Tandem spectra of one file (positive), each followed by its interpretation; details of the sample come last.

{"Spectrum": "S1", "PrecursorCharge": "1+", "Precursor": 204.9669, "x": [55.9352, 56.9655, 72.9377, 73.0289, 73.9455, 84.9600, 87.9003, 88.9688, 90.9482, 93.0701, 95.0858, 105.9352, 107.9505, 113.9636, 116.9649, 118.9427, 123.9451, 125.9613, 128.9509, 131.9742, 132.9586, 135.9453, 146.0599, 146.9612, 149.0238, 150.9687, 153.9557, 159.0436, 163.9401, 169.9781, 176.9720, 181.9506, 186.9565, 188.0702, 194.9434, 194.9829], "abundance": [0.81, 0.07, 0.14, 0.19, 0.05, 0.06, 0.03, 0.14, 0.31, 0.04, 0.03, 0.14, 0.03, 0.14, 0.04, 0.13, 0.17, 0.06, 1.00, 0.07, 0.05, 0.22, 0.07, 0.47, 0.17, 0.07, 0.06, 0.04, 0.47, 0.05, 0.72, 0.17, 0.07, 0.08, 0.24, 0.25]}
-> Likely inorganic or metal-containing ion. It comes off at 2.9 min.

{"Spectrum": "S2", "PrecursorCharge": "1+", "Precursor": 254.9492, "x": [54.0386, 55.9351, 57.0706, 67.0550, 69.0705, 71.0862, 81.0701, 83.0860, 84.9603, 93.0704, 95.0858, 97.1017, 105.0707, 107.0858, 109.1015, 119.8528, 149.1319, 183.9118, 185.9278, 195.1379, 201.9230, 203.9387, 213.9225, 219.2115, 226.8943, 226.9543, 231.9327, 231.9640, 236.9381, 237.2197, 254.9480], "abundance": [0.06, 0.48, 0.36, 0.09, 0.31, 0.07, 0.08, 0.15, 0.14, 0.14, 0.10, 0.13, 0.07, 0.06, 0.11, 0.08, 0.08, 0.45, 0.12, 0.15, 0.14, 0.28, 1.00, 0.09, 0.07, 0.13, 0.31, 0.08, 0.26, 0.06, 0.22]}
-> Reads as iron adduct ion (FeC7H6N3O2Cl+). It comes off at 2.9 min.

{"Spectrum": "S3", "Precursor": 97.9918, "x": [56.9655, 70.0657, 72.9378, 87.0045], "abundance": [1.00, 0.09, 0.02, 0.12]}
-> Likely inorganic or metal-containing ion. A better scan would help confirm this. It comes off at 2.9 min.

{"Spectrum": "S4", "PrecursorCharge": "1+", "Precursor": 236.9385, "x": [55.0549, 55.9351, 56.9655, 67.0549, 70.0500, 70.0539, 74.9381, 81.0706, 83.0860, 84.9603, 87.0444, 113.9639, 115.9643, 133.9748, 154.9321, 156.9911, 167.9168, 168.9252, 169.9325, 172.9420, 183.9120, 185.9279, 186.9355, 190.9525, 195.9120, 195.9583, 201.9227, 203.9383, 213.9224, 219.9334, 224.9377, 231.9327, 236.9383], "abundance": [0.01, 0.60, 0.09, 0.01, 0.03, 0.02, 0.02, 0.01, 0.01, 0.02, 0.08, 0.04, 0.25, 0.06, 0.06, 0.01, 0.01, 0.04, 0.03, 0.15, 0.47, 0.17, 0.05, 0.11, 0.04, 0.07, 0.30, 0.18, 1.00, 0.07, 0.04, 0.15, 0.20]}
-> Likely inorganic or metal-containing ion. It comes off at 2.9 min.

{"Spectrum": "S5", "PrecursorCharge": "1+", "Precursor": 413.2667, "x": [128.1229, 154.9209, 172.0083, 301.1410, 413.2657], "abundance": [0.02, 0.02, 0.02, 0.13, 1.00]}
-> Likely formula C24H38O4 ([M+Na]+, ion C24H38NaO4+). Likely class: Benzene and substituted derivatives. It comes off at 2.9 min.
Candidates for C24H38O4 [M+Na]+, with the chance of each: Dioctyl Phthalate, CCCCCCCCOC(=O)c1ccccc1C(=O)OCCCCCCCC 0.30 | Diisooctyl phthalate, CC(C)CCCCCOC(=O)c1ccccc1C(=O)OCCCCCC(C)C 0.10 | CCCCCCC(C)OC(=O)c1ccccc1C(=O)OC(C)CCCCCC 0.04 | something else 0.56
Fragment ions: 301.1410 = C16H22NaO4+ | 413.2657 = C24H38NaO4+ precursor

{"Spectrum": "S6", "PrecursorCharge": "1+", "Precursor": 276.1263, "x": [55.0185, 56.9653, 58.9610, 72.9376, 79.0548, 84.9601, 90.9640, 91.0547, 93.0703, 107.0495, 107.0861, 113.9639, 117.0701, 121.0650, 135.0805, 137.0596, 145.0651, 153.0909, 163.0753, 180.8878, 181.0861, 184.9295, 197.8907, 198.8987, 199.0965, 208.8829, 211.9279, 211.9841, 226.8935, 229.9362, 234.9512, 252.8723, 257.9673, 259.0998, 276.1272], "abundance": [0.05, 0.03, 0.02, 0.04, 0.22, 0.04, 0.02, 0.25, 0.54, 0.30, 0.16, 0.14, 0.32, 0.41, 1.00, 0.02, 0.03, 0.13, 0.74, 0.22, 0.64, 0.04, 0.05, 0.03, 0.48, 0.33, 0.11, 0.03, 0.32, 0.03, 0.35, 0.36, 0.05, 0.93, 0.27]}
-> Likely formula C12H18O4S ([M+NH4]+, ion C12H22NO4S+). It comes off at 3.0 min.
Fragment ions: 55.0185 = C3H3O+ | 79.0548 = C6H7+ | 91.0547 = C7H7+ | 93.0703 = C7H9+ | 107.0495 = C7H7O+ | 107.0861 = C8H11+ | 117.0701 = C9H9+ | 121.0650 = C8H9O+ | 135.0805 = C9H11O+ | 153.0909 = C9H13O2+ | 163.0753 = C10H11O2+ | 181.0861 = C10H13O3+ (loss of C2H9NOS) | 199.0965 = C10H15O4+ (loss of C2H7NS) | 259.0998 = C12H19O4S+ (loss of NH3) | 276.1272 = C12H22NO4S+ precursor

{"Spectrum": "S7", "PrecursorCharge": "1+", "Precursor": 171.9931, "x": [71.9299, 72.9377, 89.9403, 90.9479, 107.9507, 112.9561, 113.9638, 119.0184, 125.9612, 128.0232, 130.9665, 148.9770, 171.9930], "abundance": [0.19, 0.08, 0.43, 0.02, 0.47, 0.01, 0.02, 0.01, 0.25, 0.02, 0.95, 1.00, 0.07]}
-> Likely inorganic or metal-containing ion. It comes off at 3.0 min.

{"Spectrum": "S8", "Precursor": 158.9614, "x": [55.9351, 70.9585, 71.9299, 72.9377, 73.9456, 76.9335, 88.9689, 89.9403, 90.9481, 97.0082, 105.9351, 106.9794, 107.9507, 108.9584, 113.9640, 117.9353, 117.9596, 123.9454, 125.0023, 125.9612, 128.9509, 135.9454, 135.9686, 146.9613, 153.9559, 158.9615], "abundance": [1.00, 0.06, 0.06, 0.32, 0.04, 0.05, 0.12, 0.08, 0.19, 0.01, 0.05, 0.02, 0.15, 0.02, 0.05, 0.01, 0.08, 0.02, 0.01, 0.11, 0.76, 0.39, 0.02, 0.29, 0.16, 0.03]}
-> Likely inorganic or metal-containing ion. It comes off at 3.0 min.

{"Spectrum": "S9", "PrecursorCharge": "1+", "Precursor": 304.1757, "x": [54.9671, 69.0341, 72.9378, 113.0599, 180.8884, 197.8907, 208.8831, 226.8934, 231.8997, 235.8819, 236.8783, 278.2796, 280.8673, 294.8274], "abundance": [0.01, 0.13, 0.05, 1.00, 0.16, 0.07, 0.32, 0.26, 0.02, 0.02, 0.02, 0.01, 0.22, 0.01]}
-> [M+NH4]+ of C14H22O6, probably C=C(C)C(=O)OCCOCCOCCOC(=O)C(=C)C. It comes off at 3.0 min.
Candidates for C14H22O6 [M+NH4]+, with the chance of each: C=C(C)C(=O)OCCOCCOCCOC(=O)C(=C)C 0.74 | something else 0.26
Fragment ions: 69.0341 = C4H5O+ (*C(=O)C(=C)C) | 113.0599 = C6H9O2+ (*CCOC(=O)C(=C)C)

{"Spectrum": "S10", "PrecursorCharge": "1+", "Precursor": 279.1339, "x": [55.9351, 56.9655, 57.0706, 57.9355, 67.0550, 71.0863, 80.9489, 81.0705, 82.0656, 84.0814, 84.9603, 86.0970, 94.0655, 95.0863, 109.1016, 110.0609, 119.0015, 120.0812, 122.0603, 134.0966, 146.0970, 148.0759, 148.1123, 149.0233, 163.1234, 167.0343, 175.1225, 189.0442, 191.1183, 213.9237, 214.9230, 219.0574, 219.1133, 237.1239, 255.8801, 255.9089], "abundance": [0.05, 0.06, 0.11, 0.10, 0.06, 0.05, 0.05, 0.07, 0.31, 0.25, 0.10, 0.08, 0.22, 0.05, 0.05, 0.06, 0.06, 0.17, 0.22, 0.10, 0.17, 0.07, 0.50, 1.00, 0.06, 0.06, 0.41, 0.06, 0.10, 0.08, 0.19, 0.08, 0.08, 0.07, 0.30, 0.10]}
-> Ion formula probably C14H19N2O4+. This spectrum alone may not be enough to confirm it. It comes off at 3.1 min.
Candidates for C14H18N2O4 [M+H]+, with the chance of each: tyrosyl-proline, NC(Cc1ccc(O)cc1)C(=O)N1CCCC1C(=O)O 0.30 | something else 0.70
Fragment ions: 57.0706 = C4H9+ | 67.0550 = C5H7+ | 71.0863 = C5H11+ | 81.0705 = C6H9+ | 82.0656 = C5H8N+ | 84.0814 = C5H10N+ | 86.0970 = C5H12N+ | 94.0655 = C6H8N+ | 95.0863 = C7H11+ | 109.1016 = C8H13+ | 110.0609 = C6H8NO+ | 120.0812 = C8H10N+ | 122.0603 = C7H8NO+ | 134.0966 = C9H12N+ | 146.0970 = C10H12N+ | 148.0759 = C9H10NO+ | 148.1123 = C10H14N+ | 149.0233 = C8H5O3+ | 163.1234 = C10H15N2+ | 167.0343 = C8H7O4+ | 175.1225 = C11H15N2+ | 191.1183 = C11H15N2O+ (loss of C3H4O3) | 219.1133 = C12H15N2O2+ (loss of C2H4O2) | 237.1239 = C12H17N2O3+ (loss of C2H2O)

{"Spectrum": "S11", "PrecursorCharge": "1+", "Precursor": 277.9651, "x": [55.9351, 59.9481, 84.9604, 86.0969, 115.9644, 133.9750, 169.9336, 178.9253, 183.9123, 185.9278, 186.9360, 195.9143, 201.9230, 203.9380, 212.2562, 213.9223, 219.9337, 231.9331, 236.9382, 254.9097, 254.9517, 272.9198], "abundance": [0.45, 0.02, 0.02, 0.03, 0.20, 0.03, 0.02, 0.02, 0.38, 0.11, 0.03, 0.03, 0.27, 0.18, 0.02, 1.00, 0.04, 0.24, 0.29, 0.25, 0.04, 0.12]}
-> Likely inorganic or metal-containing ion. It comes off at 3.1 min.

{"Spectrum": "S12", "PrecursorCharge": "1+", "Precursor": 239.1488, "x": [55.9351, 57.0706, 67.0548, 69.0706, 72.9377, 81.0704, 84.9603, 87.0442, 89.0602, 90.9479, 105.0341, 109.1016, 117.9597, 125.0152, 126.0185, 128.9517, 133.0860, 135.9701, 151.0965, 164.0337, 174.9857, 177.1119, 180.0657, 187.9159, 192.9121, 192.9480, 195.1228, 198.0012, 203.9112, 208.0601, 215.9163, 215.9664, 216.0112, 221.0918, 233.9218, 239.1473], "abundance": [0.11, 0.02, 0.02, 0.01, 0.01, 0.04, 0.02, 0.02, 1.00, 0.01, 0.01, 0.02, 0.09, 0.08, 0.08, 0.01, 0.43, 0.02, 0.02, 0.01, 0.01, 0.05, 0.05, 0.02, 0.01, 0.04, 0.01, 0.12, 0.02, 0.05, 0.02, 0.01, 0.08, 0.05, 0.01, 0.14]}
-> [M+H]+ of C10H22O6, probably pentaethylene glycol, OCCOCCOCCOCCOCCO. Likely class: Organooxygen compounds. It comes off at 3.1 min.
Candidates for C10H22O6 [M+H]+, with the chance of each: pentaethylene glycol, OCCOCCOCCOCCOCCO 0.80 | something else 0.20
Fragment ions: 81.0704 = C6H9+ | 89.0602 = C4H9O2+ (*CCOCCO) | 133.0860 = C6H13O3+ (*CCOCCOCCO) | 177.1119 = C8H17O4+ (*CCOCCOCCOCCO) | 239.1473 = C10H23O6+ precursor

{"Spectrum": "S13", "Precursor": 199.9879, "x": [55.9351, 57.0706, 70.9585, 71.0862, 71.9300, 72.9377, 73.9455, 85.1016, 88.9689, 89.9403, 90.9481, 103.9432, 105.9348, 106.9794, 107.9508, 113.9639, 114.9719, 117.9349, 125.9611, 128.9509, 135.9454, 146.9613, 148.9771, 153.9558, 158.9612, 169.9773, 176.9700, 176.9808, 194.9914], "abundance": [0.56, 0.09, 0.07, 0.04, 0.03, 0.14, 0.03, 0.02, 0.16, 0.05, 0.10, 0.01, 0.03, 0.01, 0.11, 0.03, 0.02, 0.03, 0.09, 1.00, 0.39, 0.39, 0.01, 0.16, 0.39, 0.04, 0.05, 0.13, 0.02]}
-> Likely inorganic or metal-containing ion. It comes off at 3.1 min.

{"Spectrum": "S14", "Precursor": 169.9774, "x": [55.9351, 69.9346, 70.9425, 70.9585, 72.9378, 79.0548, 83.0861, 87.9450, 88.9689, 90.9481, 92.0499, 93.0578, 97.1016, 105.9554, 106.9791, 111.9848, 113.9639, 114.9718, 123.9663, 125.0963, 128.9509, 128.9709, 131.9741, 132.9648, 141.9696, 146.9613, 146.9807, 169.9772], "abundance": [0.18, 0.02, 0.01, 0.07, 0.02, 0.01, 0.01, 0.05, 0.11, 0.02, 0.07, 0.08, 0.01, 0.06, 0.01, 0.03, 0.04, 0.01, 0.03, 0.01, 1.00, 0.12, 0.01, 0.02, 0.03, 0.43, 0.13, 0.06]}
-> Likely inorganic or metal-containing ion. It comes off at 3.1 min.

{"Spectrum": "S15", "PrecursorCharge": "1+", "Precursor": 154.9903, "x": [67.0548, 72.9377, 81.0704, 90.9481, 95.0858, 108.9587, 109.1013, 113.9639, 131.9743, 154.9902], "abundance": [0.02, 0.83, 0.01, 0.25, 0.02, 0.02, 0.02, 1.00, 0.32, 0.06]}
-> Likely inorganic or metal-containing ion. It comes off at 3.1 min.

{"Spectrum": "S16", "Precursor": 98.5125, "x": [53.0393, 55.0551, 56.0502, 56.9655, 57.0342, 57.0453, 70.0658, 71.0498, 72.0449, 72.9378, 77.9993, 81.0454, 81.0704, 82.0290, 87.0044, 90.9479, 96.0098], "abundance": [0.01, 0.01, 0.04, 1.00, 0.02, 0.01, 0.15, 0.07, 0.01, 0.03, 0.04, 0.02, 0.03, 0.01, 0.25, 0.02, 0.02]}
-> No confident match or formula. It comes off at 3.1 min.

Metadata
Mass spectrometer: Q Exactive
Method: polar C18, positive mode, Q Exactive
Run type: pooled QC
Project: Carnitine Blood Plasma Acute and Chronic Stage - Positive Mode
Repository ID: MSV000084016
